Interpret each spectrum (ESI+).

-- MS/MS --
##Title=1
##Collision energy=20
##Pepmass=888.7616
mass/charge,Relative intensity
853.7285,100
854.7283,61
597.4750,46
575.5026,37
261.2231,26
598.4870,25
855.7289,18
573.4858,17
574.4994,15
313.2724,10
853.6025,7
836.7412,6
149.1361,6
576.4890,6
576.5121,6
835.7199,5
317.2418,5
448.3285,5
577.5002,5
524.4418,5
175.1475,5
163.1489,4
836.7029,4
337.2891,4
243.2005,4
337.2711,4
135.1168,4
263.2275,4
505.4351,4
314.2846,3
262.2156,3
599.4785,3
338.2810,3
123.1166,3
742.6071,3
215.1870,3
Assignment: Ion formula probably C55H102NO7+. This scan alone may not settle the call. Observed at 414 s.
Peaks:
  m/z 163.1489 C12H19+
  m/z 261.2231 C18H29O+
  m/z 448.3285 C23H46NO7+
  m/z 574.4994 C37H66O4+•
  m/z 576.4890 C32H66NO7+
  m/z 597.4750 C35H65O7+
  m/z 835.7199 C55H95O5+ (2 H2O + NH3 lost)
  m/z 836.7412 C51H98NO7+ (C4H4 lost)
  m/z 853.7285 C55H97O6+ (H2O + NH3 lost)
  m/z 854.7283 C54H96NO6+ (CH6O lost)

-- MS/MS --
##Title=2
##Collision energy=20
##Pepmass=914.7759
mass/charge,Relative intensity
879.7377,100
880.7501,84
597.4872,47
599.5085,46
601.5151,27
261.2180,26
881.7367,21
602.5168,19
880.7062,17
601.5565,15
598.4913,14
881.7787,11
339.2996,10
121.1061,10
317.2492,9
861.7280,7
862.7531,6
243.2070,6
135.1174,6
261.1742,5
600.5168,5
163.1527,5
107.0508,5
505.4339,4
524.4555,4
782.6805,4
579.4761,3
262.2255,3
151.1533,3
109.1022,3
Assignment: The ion is C57H104NO7+. Observed at 414 s.

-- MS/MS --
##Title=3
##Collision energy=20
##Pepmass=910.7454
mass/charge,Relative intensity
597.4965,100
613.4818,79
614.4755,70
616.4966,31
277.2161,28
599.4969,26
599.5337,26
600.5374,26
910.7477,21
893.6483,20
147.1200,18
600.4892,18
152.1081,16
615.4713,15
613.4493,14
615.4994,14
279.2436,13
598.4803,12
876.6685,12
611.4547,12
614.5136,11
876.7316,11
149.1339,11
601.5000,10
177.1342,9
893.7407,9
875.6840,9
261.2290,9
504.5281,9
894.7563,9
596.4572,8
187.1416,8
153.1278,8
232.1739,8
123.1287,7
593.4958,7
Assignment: Ion formula probably C57H100NO7+. This scan alone may not settle the call. Observed at 415 s.

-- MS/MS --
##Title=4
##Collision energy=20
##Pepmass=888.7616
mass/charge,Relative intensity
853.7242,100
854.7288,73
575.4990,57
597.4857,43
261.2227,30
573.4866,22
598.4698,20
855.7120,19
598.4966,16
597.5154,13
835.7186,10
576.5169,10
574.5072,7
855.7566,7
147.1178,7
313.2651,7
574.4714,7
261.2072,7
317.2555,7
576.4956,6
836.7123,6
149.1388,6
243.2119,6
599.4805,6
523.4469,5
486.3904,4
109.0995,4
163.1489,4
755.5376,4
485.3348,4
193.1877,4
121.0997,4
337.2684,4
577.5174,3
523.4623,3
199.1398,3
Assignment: Ion formula probably C55H102NO7+. This scan alone may not settle the call. Observed at 415 s.

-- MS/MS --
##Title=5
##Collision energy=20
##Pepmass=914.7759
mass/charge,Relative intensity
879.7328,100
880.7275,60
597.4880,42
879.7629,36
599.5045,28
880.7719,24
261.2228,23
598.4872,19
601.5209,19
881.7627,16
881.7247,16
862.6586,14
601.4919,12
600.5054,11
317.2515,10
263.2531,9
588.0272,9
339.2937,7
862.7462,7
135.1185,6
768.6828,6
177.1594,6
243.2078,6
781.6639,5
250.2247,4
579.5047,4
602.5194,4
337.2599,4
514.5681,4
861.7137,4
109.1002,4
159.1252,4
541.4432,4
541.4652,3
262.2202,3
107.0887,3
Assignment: Ion formula probably C57H104NO7+. Observed at 415 s.

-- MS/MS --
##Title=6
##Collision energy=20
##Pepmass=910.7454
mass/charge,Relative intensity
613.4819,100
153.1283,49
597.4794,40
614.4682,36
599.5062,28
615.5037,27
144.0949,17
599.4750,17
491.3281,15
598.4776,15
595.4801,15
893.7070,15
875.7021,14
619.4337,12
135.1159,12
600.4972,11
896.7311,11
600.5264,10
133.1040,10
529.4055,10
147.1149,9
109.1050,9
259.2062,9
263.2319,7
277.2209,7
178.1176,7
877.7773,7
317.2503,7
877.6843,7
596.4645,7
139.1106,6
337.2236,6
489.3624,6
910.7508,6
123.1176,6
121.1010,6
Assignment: Ion formula probably C57H100NO7+. This scan alone may not settle the call. Observed at 415 s.

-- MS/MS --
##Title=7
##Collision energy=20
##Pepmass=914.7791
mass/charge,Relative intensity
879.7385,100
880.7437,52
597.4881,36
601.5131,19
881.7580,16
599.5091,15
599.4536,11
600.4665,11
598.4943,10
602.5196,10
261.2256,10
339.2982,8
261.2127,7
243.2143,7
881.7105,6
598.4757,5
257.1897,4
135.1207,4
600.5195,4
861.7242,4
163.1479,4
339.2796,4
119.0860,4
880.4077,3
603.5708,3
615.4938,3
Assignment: The ion is C57H104NO7+. Likely class: Glycerolipids. Observed at 415 s.
Peaks:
  m/z 597.4881 C39H65O4+
  m/z 599.5091 C39H67O4+
  m/z 600.4665 C37H62NO5+
  m/z 601.5131 C38H67NO4+•
  m/z 602.5196 C38H68NO4+
  m/z 880.7437 C56H98NO6+ (CH6O lost)
  m/z 881.7580 C56H99NO6+•

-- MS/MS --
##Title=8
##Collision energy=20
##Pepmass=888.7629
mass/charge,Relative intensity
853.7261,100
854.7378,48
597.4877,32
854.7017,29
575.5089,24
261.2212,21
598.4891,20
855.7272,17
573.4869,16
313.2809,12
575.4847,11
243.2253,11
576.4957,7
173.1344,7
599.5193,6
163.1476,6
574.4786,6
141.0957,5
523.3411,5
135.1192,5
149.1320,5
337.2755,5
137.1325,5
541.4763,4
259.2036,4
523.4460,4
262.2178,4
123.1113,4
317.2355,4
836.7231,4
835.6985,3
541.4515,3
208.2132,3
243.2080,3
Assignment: Ion formula probably C55H102NO7+. This scan alone may not settle the call. Observed at 416 s.

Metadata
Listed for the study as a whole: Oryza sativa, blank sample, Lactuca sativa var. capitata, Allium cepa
Mass spectrometer: Waters Xevo G2 Q-Tof
Sample: biomaterial provider: NARO Genebank; cultivar: Kinandang Patong; bio material: MAFF:JP248317
Project: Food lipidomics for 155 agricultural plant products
